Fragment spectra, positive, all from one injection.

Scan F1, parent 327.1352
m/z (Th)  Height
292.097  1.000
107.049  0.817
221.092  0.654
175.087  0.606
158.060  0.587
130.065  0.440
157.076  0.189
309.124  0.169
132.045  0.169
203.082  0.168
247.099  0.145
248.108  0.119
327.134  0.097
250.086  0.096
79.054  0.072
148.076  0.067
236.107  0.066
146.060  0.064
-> Ion C18H19N2O4+, likely [M+H]+ of C18H18N2O4; structure open. Retention 4.2 min.
Peak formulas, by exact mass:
- 79.054 = C6H7+
- 107.049 = C7H7O+
- 130.065 = C9H8N+
- 132.045 = C8H6NO+
- 146.060 = C9H8NO+
- 148.076 = C9H10NO+
- 157.076 = C10H9N2+
- 158.060 = C10H8NO+
- 175.087 = C10H11N2O+
- 203.082 = C11H11N2O2+
- 221.092 = C11H13N2O3+
- 236.107 = C16H14NO+ (loss of C2H5NO3)
- 247.099 = C17H13NO+•
- 248.108 = C17H14NO+ (loss of CH5NO3)
- 250.086 = C16H12NO2+ (loss of C2H7NO2)
- 292.097 = C18H14NO3+ (loss of H2O + NH3)
- 309.124 = C18H17N2O3+ (loss of H2O)
- 327.134 = C18H19N2O4+ (precursor)

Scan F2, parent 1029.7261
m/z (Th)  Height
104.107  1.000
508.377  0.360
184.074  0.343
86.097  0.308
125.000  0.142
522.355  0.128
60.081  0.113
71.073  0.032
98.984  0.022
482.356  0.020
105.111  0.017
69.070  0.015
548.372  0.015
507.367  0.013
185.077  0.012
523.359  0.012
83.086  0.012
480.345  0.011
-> Tentative composition C52H107N2O13P2+. Another ion of the same compound would help confirm this. Retention 7.9 min.
Peak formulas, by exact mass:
- 60.081 = C3H10N+
- 86.097 = C5H12N+
- 104.107 = C5H14NO+
- 125.000 = C2H6O4P+
- 184.074 = C5H15NO4P+
- 508.377 = C26H55NO6P+

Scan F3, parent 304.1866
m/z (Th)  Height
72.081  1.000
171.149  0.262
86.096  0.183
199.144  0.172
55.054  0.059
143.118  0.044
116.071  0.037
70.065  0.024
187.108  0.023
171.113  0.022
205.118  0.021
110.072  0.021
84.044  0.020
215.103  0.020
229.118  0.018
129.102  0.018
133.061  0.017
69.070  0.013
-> Tentatively Val-Val-Ser, CC(C)C(N)C(=O)NC(C(=O)NC(CO)C(=O)O)C(C)C or a related isomer (C13H25N3O5, [M+H]+). Likely class: Polypeptides. Retention 1.1 min.
Peak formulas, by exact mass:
- 55.054 = C4H7+
- 72.081 = C4H10N+
- 86.096 = C5H12N+
- 143.118 = C7H15N2O+
- 171.149 = C9H19N2O+
- 199.144 = C10H19N2O2+
Chance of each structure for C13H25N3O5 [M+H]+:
- Val-Val-Ser, CC(C)C(N)C(=O)NC(C(=O)NC(CO)C(=O)O)C(C)C 0.67
- other 0.33

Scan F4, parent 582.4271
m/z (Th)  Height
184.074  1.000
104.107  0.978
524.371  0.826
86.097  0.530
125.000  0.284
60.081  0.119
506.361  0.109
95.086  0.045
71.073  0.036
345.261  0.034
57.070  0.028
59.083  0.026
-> Low-mass fragments fit 104.107 C5H14NO+, 86.097 C5H12N+, 60.081 C3H10N+. Commonly read as 104.107 (choline), though other structures fit. Formula: undetermined. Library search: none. Retention 8.3 min.

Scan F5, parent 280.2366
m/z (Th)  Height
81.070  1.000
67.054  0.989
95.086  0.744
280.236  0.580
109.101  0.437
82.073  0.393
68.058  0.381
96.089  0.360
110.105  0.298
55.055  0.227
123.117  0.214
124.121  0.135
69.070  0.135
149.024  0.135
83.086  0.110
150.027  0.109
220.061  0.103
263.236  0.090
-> Tentative composition C18H31O2+. Likely class: Fatty Acyls. What was isolated is the M+1 isotope of that ion. Retention 8.3 min.

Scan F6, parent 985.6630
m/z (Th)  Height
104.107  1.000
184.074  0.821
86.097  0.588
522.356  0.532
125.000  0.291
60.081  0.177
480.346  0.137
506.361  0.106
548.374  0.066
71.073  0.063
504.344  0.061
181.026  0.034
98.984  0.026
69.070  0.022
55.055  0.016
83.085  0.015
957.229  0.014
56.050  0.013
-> Low-mass fragments fit 104.107 C5H14NO+, 86.097 C5H12N+, 60.081 C3H10N+. Commonly read as 104.107 (choline), though other structures fit. Formula: undetermined. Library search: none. Retention 7.9 min.

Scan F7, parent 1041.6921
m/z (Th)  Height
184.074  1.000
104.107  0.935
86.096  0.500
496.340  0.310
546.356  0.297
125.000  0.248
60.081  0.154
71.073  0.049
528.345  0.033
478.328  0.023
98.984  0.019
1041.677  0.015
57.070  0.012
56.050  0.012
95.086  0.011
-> Low-mass fragments fit 104.107 C5H14NO+, 86.096 C5H12N+, 60.081 C3H10N+. Commonly read as 104.107 (choline), though other structures fit. Formula: undetermined. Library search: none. Retention 7.6 min.

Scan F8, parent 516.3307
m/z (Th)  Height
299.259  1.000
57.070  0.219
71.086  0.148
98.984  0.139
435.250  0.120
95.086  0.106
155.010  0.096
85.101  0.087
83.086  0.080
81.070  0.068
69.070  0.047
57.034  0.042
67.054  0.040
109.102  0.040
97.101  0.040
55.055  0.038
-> Low-mass fragments fit 95.086 C7H11+, 85.101 C6H13+, 83.086 C6H11+, 81.070 C6H9+, 71.086 C5H11+, 57.070 C4H9+. Tentative formulas, best first: C23H51NO9P+ (score 0.32, explains 100%); C28H47NNaO6+ (score 0.13, explains 100%). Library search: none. Retention 9.4 min.

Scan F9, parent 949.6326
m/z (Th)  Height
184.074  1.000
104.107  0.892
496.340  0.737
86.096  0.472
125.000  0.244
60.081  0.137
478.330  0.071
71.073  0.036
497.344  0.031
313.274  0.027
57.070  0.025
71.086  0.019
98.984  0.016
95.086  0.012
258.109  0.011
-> Low-mass fragments fit 104.107 C5H14NO+, 86.096 C5H12N+, 60.081 C3H10N+. Commonly read as 104.107 (choline), though other structures fit. Formula: undetermined. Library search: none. Retention 7.6 min.

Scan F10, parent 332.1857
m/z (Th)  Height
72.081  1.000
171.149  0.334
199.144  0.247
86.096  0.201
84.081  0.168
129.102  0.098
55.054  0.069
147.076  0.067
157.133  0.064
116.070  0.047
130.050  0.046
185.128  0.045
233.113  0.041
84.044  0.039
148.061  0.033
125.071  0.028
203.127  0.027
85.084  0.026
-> Low-mass fragments fit 86.096 C5H12N+, 84.081 C5H10N+, 72.081 C4H10N+, 55.054 C4H7+. Commonly read as 86.096 (leucine or isoleucine immonium), 84.081 (lysine or pipecolate immonium), though other structures fit. Formula: undetermined. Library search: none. Retention 1.2 min.

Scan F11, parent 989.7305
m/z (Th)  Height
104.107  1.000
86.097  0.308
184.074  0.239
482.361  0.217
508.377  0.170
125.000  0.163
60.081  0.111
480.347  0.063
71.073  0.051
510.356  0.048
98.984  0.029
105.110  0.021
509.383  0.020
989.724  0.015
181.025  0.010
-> Low-mass fragments fit 104.107 C5H14NO+, 86.097 C5H12N+, 60.081 C3H10N+. Commonly read as 104.107 (choline), though other structures fit. Formula: undetermined. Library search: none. Retention 7.9 min.

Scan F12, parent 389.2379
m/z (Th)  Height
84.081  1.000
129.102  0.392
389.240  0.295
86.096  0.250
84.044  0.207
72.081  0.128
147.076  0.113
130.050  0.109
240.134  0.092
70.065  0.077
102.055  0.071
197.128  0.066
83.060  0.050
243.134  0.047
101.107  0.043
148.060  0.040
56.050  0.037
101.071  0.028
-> Ion C17H33N4O6+, likely [M+H]+ of C17H32N4O6; structure open. Retention 1.3 min.
Peak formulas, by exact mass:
- 70.065 = C4H8N+
- 72.081 = C4H10N+
- 83.060 = C4H7N2+
- 84.044 = C4H6NO+
- 84.081 = C5H10N+
- 86.096 = C5H12N+
- 101.107 = C5H13N2+
- 102.055 = C4H8NO2+
- 129.102 = C6H13N2O+
- 130.050 = C5H8NO3+
- 147.076 = C5H11N2O3+
- 148.060 = C5H10NO4+
- 197.128 = C10H17N2O2+
- 240.134 = C11H18N3O3+
- 243.134 = C11H19N2O4+
- 389.240 = C17H33N4O6+ (precursor)
Chance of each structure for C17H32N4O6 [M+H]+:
- Lys-Glu-Ile, CCC(C)C(NC(=O)C(CCC(=O)O)NC(=O)C(N)CCCCN)C(=O)O 0.08
- Lys-Glu-Leu, CC(C)CC(NC(=O)C(CCC(=O)O)NC(=O)C(N)CCCCN)C(=O)O 0.08
- other 0.84

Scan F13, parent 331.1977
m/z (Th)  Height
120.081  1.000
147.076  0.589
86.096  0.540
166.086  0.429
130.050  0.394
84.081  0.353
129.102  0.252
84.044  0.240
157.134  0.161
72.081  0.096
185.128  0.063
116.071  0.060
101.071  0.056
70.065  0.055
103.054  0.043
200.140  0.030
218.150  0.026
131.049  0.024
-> Ion C14H27N4O5+, likely [M+H]+ of C14H26N4O5; structure open. A better scan would help confirm this. Retention 1.5 min.
Peak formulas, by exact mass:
- 70.065 = C4H8N+
- 72.081 = C4H10N+
- 84.044 = C4H6NO+
- 84.081 = C5H10N+
- 86.096 = C5H12N+
- 101.071 = C4H9N2O+
- 103.054 = C8H7+
- 116.071 = C5H10NO2+
- 120.081 = C8H10N+
- 129.102 = C6H13N2O+
- 130.050 = C5H8NO3+
- 147.076 = C5H11N2O3+
- 157.134 = C8H17N2O+
- 166.086 = C9H12NO2+
- 185.128 = C9H17N2O2+
Chance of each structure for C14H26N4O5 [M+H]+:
- Ala-Leu-Gln, CC(C)CC(NC(=O)C(C)N)C(=O)NC(CCC(N)=O)C(=O)O 0.08
- Ile-Ala-Gln, CCC(C)C(N)C(=O)NC(C)C(=O)NC(CCC(N)=O)C(=O)O 0.04
- Leu-Ala-Gln, CC(C)CC(N)C(=O)NC(C)C(=O)NC(CCC(N)=O)C(=O)O 0.04
- Ala-Ile-Gln, CCC(C)C(NC(=O)C(C)N)C(=O)NC(CCC(N)=O)C(=O)O 0.04
- other 0.80

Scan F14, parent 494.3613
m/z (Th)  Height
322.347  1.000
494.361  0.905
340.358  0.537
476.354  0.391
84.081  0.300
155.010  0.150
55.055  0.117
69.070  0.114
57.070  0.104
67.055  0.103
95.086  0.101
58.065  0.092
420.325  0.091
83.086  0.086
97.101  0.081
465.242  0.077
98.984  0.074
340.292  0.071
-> Likely the lipid LPE O-20:1 (C25H52NO6P, [M+H]+). Retention 9.0 min.
Peak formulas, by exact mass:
- 55.055 = C4H7+
- 57.070 = C4H9+
- 58.065 = C3H8N+
- 67.055 = C5H7+
- 69.070 = C5H9+
- 83.086 = C6H11+
- 84.081 = C5H10N+
- 95.086 = C7H11+
- 97.101 = C7H13+
- 98.984 = H4O4P+
- 155.010 = C3H8O5P+
- 322.347 = C22H44N+
- 340.358 = C22H46NO+
- 420.325 = C22H47NO4P+ (loss of C3H6O2)
- 494.361 = C25H53NO6P+ (precursor)

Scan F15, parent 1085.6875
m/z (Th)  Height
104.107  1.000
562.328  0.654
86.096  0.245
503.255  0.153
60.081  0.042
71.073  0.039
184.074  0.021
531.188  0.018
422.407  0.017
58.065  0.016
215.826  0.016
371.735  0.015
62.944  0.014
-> Low-mass fragments fit 104.107 C5H14NO+, 86.096 C5H12N+. Commonly read as 104.107 (choline), though other structures fit. Formula: undetermined. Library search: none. Retention 8.2 min.

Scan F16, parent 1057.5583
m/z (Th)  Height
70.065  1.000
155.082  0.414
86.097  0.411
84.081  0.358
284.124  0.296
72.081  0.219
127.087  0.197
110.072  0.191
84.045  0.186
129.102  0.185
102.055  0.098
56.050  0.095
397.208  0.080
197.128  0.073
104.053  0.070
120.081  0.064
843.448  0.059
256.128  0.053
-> Low-mass fragments fit 155.082 C7H11N2O2+, 129.102 C6H13N2O+, 127.087 C6H11N2O+, 120.081 C8H10N+, 110.072 C5H8N3+, 102.055 C4H8NO2+, 86.097 C5H12N+, 84.081 C5H10N+, 84.045 C4H6NO+, 72.081 C4H10N+, 70.065 C4H8N+, 56.050 C3H6N+. Commonly read as 110.072 (histidine immonium), 86.097 (leucine or isoleucine immonium), 84.081 (lysine or pipecolate immonium), though other structures fit. Formula: undetermined. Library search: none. Retention 4.5 min.

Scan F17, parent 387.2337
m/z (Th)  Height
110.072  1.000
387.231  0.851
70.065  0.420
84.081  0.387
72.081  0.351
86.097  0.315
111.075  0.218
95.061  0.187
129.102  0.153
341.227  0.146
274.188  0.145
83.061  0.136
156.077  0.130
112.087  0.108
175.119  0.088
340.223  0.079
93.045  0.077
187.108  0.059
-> Tentative composition C18H32N3O6+. What was isolated is the M+1 isotope of that ion. Retention 3.4 min.

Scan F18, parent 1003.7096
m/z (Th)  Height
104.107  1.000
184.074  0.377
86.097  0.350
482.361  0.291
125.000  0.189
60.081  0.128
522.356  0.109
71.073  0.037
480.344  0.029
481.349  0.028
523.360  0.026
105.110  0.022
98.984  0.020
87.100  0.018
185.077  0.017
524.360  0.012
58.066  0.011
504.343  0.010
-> Low-mass fragments fit 104.107 C5H14NO+, 86.097 C5H12N+, 60.081 C3H10N+. Commonly read as 104.107 (choline), though other structures fit. Formula: undetermined. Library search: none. Retention 7.8 min.

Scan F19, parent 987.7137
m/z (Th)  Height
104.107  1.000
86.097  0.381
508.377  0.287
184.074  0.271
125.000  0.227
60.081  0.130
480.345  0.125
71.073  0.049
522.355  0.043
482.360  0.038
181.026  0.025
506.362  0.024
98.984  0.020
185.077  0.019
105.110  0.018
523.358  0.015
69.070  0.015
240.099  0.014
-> Tentative composition C50H105N2O12P2+. Retention 7.9 min.
Peak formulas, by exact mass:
- 60.081 = C3H10N+
- 86.097 = C5H12N+
- 104.107 = C5H14NO+
- 125.000 = C2H6O4P+
- 184.074 = C5H15NO4P+
- 480.345 = C24H51NO6P+
- 508.377 = C26H55NO6P+

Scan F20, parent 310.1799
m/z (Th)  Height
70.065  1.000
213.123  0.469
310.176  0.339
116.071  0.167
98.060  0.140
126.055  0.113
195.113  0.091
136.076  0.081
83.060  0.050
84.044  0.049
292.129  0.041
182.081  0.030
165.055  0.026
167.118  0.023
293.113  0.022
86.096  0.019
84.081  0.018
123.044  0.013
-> Low-mass fragments fit 116.071 C5H10NO2+, 98.060 C5H8NO+, 70.065 C4H8N+. Commonly read as 70.065 (proline immonium), though other structures fit. Tentative formulas, best first: C12H28N3O4S+ (score 0.28, explains 88%). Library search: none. Retention 1.2 min.

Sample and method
Sample origin: Mus musculus
MS platform: Q Exactive
Study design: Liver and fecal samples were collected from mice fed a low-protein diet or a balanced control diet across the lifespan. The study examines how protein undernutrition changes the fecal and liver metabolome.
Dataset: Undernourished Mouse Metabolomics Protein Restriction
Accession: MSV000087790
